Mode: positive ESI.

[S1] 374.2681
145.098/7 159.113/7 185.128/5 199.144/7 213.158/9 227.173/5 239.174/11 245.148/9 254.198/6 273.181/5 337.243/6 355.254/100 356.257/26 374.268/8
Tentative composition C23H36NO3+. This scan alone may not settle the call. Some main peaks are unassigned, so the spectrum may be mixed. RT 271 s.

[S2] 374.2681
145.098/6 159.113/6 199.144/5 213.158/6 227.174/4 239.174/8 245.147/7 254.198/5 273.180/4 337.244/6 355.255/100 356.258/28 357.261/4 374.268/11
Tentative composition C23H36NO3+. This scan alone may not settle the call. Some main peaks are unassigned, so the spectrum may be mixed. RT 272 s.

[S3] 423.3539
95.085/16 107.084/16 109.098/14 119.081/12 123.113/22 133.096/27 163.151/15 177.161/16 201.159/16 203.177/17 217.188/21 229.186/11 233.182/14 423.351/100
Fragments with one fitting formula: 119.081 C4H11N2O2+. Formula: undetermined. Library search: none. RT 278 s.

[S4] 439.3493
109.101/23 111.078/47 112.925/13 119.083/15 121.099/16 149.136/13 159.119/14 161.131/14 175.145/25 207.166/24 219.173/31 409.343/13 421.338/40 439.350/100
Mass differences fit H2O to 421.338. Fragments with one fitting formula: 109.101 C8H13+. Formula: undetermined. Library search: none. RT 315 s.

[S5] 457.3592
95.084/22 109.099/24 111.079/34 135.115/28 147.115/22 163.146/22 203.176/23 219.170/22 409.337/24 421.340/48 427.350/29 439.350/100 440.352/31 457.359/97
Mass differences fit H2O to 439.350, CH2O to 427.350, 2 H2O to 421.340. Formula: undetermined. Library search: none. RT 316 s.

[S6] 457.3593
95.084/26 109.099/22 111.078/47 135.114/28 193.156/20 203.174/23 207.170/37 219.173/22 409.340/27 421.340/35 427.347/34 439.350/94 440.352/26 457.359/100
Mass differences fit H2O to 439.350, CH2O to 427.347, 2 H2O to 421.340. Formula: undetermined. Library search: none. RT 316 s.

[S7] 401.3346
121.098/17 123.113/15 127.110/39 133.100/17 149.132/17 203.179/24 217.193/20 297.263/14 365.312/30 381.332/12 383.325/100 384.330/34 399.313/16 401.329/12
Tentative composition C22H45N2O4+. This scan alone may not settle the call. Estimated probability 0.77. RT 317 s.
Assigned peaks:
  m/z 383.325 C22H43N2O3+ (H2O lost)
  m/z 217.193 C11H25N2O2+
  m/z 203.179 C15H23+
  m/z 149.132 C11H17+
  m/z 133.100 C10H13+
  m/z 121.098 C4H13N2O2+

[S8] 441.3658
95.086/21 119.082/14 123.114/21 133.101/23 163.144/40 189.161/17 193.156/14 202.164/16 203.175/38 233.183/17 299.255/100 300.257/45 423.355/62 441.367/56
Mass differences fit H2O to 423.355. Fragments with one fitting formula: 163.144 C7H19N2O2+, 95.086 C7H11+. Formula: undetermined. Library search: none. RT 321 s.

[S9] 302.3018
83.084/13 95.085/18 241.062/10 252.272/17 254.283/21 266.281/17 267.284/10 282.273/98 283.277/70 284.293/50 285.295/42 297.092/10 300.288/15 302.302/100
Mass differences fit H2O to 284.293, 2 H2O to 266.281. Formula: undetermined. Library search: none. RT 333 s.

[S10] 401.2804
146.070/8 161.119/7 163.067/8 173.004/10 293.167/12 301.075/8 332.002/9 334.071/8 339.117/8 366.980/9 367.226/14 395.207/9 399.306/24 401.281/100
Tentative composition C24H37N2O3+. RT 334 s.

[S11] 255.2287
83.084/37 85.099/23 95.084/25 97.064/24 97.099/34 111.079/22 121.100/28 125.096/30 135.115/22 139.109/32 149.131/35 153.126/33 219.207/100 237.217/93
Mass differences fit H2O to 237.217, 2 H2O to 219.207. Formula: undetermined. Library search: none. RT 339 s.

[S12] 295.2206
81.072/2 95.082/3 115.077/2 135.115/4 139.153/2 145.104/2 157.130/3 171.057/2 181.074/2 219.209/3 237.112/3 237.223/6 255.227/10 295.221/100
Formula: undetermined. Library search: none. RT 340 s.

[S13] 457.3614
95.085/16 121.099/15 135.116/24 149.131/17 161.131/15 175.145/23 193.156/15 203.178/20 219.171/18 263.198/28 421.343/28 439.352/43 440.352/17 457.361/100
Mass differences fit H2O to 439.352. Formula: undetermined. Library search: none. RT 340 s.

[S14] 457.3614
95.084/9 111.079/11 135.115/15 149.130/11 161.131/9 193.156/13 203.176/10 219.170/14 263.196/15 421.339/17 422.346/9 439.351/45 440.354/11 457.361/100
Mass differences fit H2O to 439.351, 2 H2O to 421.339. Formula: undetermined. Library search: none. RT 340 s.

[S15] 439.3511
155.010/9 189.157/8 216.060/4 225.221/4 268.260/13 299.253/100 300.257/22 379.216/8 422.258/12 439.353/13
Formula: undetermined. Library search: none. RT 341 s.

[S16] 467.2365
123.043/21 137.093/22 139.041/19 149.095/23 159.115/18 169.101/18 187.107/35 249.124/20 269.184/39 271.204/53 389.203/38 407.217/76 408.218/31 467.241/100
Mass differences fit C2H4O2 to 407.217. Fragments with one fitting formula: 169.101 C13H13+. Formula: undetermined. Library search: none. RT 348 s.

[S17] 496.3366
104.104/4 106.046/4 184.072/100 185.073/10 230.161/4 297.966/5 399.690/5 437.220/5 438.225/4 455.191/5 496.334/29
Ion formula C24H51NO7P+; adduct and structure open. This scan alone may not settle the call. Estimated probability 0.94. RT 355 s.

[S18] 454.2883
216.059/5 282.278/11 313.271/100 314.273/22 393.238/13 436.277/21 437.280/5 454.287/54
Mass differences fit H2O to 436.277, C2H8NO4P to 313.271. Ranked ion formulas (unconfirmed): C21H41N3NaO6+ 0.16. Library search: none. RT 355 s.

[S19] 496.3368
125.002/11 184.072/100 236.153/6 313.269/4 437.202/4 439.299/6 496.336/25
Tentative composition C24H51NO7P+. Estimated probability 0.58. RT 356 s.

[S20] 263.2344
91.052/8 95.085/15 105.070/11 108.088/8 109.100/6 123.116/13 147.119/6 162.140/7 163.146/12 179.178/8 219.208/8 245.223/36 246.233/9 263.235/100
Ion formula C16H32NaO+; adduct and structure open. This scan alone may not settle the call. Estimated probability 0.95. RT 357 s.
Assigned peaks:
  m/z 263.235 precursor
  m/z 123.116 C9H15+
  m/z 95.085 C7H11+

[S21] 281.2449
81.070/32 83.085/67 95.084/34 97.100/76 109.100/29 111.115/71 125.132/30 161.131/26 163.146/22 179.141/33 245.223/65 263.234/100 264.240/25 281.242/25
Mass differences fit H2O to 263.234, 2 H2O to 245.223. Fragments with one fitting formula: 125.132 C9H17+, 97.100 C7H13+, 83.085 C6H11+, 81.070 C6H9+. Formula: undetermined. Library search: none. RT 357 s.

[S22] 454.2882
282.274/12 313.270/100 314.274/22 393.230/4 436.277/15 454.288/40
Mass differences fit H2O to 436.277, C2H8NO4P to 313.270. Formula: undetermined. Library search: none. RT 357 s.

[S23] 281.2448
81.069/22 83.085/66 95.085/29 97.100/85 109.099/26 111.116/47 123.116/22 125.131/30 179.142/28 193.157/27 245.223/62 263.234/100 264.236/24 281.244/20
Mass differences fit H2O to 263.234, 2 H2O to 245.223. Fragments with one fitting formula: 125.131 C9H17+, 97.100 C7H13+. Ranked ion formulas (unconfirmed): C16H34NaO2+ 0.16. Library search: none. RT 358 s.

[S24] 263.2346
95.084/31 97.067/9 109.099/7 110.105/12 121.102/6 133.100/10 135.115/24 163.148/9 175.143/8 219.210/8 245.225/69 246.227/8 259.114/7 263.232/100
Ion formula C16H32NaO+; adduct and structure open. This scan alone may not settle the call. Estimated probability 0.95. RT 358 s.

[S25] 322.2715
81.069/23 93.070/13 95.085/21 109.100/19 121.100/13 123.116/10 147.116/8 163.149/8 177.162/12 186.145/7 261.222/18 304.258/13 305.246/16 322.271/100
Tentative composition C18H37NNaO2+. Estimated probability 0.68. RT 360 s.
Assigned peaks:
  m/z 322.271 precursor
  m/z 305.246 C18H34NaO2+ (NH3 lost)
  m/z 163.149 C12H19+
  m/z 147.116 C11H15+
  m/z 123.116 C9H15+
  m/z 109.100 C8H13+
  m/z 95.085 C7H11+
  m/z 93.070 C7H9+
Possible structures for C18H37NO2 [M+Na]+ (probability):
  Palmitoylethanolamide, CCCCCCCCCCCCCCCC(=O)NCCO 0.16
  not listed 0.84

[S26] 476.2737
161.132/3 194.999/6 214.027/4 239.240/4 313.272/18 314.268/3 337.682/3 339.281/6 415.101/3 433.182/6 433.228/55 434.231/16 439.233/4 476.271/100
Ion formula C21H44NNaO7P+; adduct and structure open. RT 361 s.

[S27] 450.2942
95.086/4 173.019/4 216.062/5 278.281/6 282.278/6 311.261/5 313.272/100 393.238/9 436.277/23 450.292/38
Tentative composition C22H45NO6P+. This scan alone may not settle the call. Estimated probability 0.82. RT 362 s.
Assigned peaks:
  m/z 393.238 C19H38O6P+ (C3H7N lost)
  m/z 313.272 C19H37O3+
  m/z 311.261 C19H35O3+
  m/z 282.278 C18H36NO+
  m/z 216.062 C5H15NO6P+
  m/z 95.086 C7H11+

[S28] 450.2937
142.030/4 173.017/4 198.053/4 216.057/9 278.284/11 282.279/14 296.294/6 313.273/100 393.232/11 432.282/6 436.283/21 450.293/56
Ranked ion formulas (unconfirmed): C24H40N3O5+ 0.12. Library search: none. RT 363 s.

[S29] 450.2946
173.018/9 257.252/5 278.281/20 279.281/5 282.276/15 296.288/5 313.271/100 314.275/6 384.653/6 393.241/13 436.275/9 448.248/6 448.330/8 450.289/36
Tentative composition C22H45NO6P+. This scan alone may not settle the call. RT 364 s.

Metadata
Species: Homo sapiens
MS platform: impact
Sample metadata: clinical group: healthy; method: C18 reverse phase, ESI positive, Maxis Impact HD; material: feces; extract: ethanol-water (9:1); time: day 18
Title: Malawi Legume Study
Accession: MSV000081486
